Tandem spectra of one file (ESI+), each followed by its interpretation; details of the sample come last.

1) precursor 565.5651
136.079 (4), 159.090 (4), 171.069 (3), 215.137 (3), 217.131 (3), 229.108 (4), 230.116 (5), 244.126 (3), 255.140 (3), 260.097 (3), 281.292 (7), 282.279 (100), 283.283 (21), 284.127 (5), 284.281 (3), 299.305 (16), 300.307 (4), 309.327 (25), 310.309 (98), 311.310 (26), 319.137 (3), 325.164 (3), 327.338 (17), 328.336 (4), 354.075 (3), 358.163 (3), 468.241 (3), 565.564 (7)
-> Tentatively N-[2-(hexadecanoylamino)ethyl]octadecanamide, CCCCCCCCCCCCCCCCCC(=O)NCCNC(=O)CCCCCCCCCCCCCCC or a related isomer (C36H72N2O2, [M+H]+). Likely class: Fatty Acyls. (p = 0.52). RT 7.8 min.
Possible structures for C36H72N2O2 [M+H]+ (probability): N-[2-(hexadecanoylamino)ethyl]octadecanamide, CCCCCCCCCCCCCCCCCC(=O)NCCNC(=O)CCCCCCCCCCCCCCC: 0.44; something else: 0.56
Assigned peaks: 282.279 C18H36NO+; 299.305 C18H39N2O+; 309.327 C20H41N2+; 310.309 C20H40NO+; 327.338 C20H43N2O+; 565.564 C36H73N2O2+ precursor

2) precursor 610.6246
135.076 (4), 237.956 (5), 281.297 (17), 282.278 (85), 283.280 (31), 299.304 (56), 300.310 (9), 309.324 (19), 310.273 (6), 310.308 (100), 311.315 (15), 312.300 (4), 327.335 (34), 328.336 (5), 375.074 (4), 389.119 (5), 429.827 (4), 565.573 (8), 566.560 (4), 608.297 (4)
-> Best ion formula, uncertain: C38H80N3O2+. This ion alone may not settle the call. (p = 0.56). RT 10.3 min.
Assigned peaks: 282.278 C18H36NO+; 299.304 C18H39N2O+; 309.324 C20H41N2+; 310.273 C19H36NO2+; 310.308 C20H40NO+; 327.335 C20H43N2O+; 566.560 C35H72N3O2+ loss of C3H8

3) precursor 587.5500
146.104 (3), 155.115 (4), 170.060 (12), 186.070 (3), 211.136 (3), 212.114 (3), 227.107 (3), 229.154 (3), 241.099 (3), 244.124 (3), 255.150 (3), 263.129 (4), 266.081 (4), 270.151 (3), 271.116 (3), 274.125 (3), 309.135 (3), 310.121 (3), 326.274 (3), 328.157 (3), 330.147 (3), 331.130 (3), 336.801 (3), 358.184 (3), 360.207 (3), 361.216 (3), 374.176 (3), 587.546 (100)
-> Best ion formula, uncertain: C36H72N2NaO2+. This ion alone may not settle the call. RT 7.8 min.

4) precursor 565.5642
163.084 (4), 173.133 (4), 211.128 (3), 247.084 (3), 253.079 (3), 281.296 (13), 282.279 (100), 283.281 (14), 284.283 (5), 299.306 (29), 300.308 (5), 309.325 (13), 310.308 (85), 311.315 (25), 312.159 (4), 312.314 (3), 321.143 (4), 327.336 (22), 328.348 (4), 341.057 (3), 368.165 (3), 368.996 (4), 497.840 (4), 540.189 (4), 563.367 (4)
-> [M+H]+ of C36H72N2O2; probably N-[2-(hexadecanoylamino)ethyl]octadecanamide, CCCCCCCCCCCCCCCCCC(=O)NCCNC(=O)CCCCCCCCCCCCCCC or a near isomer. (p = 0.72). RT 11.4 min.
Possible structures for C36H72N2O2 [M+H]+ (probability): N-[2-(hexadecanoylamino)ethyl]octadecanamide, CCCCCCCCCCCCCCCCCC(=O)NCCNC(=O)CCCCCCCCCCCCCCC: 0.72; something else: 0.28
Assigned peaks: 281.296 C18H37N2+; 282.279 C18H36NO+; 299.306 C18H39N2O+; 309.325 C20H41N2+; 310.308 C20H40NO+; 327.336 C20H43N2O+

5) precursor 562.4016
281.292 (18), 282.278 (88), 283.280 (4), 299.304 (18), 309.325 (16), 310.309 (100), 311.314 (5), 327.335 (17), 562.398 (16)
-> Best ion formula, uncertain: C33H57NO4P+. (p = 0.52). RT 9.1 min.
Possible structures for C33H53O4P [M+NH4]+ (probability): bis(2,4-ditert-butylphenyl) pentyl phosphate, CCCCCOP(=O)(Oc1ccc(C(C)(C)C)cc1C(C)(C)C)Oc1ccc(C(C)(C)C)cc1C(C)(C)C: 0.12; something else: 0.88
Assigned peaks: 282.278 C18H36NO+; 310.309 C20H40NO+; 562.398 C33H57NO4P+ precursor

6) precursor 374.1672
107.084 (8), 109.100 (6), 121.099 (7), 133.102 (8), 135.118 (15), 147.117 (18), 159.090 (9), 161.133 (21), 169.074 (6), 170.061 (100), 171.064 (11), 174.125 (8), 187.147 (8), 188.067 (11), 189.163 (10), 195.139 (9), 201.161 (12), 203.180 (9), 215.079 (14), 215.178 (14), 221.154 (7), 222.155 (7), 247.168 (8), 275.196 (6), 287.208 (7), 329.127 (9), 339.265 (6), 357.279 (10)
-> Low-mass fragments fit 161.133 C12H17+, 147.117 C11H15+, 133.102 C10H13+, 109.100 C8H13+. RT 7.3 min.

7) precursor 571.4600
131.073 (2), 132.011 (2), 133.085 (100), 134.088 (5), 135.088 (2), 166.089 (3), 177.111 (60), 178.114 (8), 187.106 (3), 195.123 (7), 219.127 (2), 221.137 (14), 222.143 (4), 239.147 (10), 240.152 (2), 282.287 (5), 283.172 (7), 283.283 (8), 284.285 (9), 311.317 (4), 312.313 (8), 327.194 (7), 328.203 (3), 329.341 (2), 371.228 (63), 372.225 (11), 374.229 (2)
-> Best ion formula, uncertain: C29H64NO9+. What was isolated is the M+1 isotope of that ion. (p = 0.71). RT 9.4 min.

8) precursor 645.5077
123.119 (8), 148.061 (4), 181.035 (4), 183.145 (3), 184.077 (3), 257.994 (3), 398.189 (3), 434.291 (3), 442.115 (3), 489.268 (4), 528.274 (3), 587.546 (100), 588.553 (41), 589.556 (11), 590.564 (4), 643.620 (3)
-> Likely inorganic or metal-containing ion. (p = 0.80). RT 10.3 min.

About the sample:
Sample origin: Staphylococcus aureus
MS platform: maXis
Study design: Cutibacterium acnes and Staphylococcus aureus were grown alone and together in BHI liquid medium under anaerobic conditions for 3-5 days. Culture supernatants were extracted with XAD16 resin to compare the metabolites of monocultures and cocultures. Medium blanks, solvent blanks and a standard mix were also run.
Preparation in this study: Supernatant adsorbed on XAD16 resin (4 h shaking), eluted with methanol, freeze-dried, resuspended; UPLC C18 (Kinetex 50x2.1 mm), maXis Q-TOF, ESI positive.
This injection: method: C18 reversed phase, ESI positive, maXis Q-TOF; strain: JE2; material: culture supernatant XAD16 extract; setting: anaerobic culture; treatment: monoculture; medium: BHI liquid medium
Data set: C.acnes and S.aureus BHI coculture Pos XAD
